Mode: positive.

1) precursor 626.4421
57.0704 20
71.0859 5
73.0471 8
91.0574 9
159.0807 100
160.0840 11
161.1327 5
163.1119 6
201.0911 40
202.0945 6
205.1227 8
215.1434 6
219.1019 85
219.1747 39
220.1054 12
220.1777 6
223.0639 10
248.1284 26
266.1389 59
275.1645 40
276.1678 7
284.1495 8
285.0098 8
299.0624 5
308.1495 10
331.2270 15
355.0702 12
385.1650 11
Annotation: Best ion formula, uncertain: C38H60NO6+. (p = 0.87). RT 7.1 min.
Peak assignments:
- 57.0704 C4H9+
- 71.0859 C5H11+
- 159.0807 C11H11O+
- 161.1327 C12H17+
- 163.1119 C11H15O+
- 201.0911 C13H13O2+
- 205.1227 C13H17O2+
- 215.1434 C15H19O+
- 219.1019 C13H15O3+
- 219.1747 C15H23O+
- 248.1284 C14H18NO3+
- 266.1389 C14H20NO4+
- 275.1645 C17H23O3+
- 284.1495 C14H22NO5+
- 308.1495 C16H22NO5+
- 331.2270 C21H31O3+
- 385.1650 C22H25O6+

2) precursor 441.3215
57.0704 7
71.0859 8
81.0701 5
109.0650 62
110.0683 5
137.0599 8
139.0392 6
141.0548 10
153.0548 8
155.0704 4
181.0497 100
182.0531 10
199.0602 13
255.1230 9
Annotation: Best ion formula, uncertain: C25H45O6+. (p = 0.59). RT 7.1 min.
Peak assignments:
- 57.0704 C4H9+
- 71.0859 C5H11+
- 81.0701 C6H9+
- 109.0650 C7H9O+
- 137.0599 C8H9O2+
- 139.0392 C7H7O3+
- 141.0548 C7H9O3+
- 153.0548 C8H9O3+
- 155.0704 C8H11O3+
- 181.0497 C9H9O4+
- 199.0602 C9H11O5+
- 255.1230 C13H19O5+ (C12H26O lost)
Candidates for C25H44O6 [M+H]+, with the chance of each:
- 3,4-bis(2-ethylhexoxycarbonyl)cyclohexane-1-carboxylic acid, CCCCC(CC)COC(=O)C1CCC(C(=O)O)CC1C(=O)OCC(CC)CCCC 0.09
- 3,5-bis(2-ethylhexoxycarbonyl)cyclohexane-1-carboxylic acid, CCCCC(CC)COC(=O)C1CC(C(=O)O)CC(C(=O)OCC(CC)CCCC)C1 0.05
- 2,5-bis(2-ethylhexoxycarbonyl)cyclohexane-1-carboxylic acid, CCCCC(CC)COC(=O)C1CCC(C(=O)OCC(CC)CCCC)C(C(=O)O)C1 0.05
- CC(C)CCCCCOC(=O)C1CCC(C(=O)O)CC1C(=O)OCCCCCC(C)C 0.04
- 3,4-bis(octoxycarbonyl)cyclohexane-1-carboxylic acid, CCCCCCCCOC(=O)C1CCC(C(=O)O)CC1C(=O)OCCCCCCCC 0.03
- other 0.74

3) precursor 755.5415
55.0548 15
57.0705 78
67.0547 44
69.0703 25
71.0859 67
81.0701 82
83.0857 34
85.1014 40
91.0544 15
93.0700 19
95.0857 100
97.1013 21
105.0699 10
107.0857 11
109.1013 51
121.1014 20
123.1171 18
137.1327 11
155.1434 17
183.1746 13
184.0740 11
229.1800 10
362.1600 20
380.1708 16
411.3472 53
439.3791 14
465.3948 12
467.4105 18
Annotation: Ranked ion formulas (unconfirmed): C41H75N2O10+, score 0.21. Low-mass fragments fit 155.1434 C10H19O+, 137.1327 C10H17+, 123.1171 C9H15+, 121.1014 C9H13+, 109.1013 C8H13+, 107.0857 C8H11+, 105.0699 C8H9+, 97.1013 C7H13+, 95.0857 C7H11+, 93.0700 C7H9+, 91.0544 C7H7+, 85.1014 C6H13+, 83.0857 C6H11+, 81.0701 C6H9+, 71.0859 C5H11+, 69.0703 C5H9+, 67.0547 C5H7+, 57.0705 C4H9+. RT 7.1 min.

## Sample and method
Species: Mus musculus
Acquired on: Q Exactive
Method: C18 positive mode DDA Q Exactive
Title: Maternal Infant Mouse Antibiotics
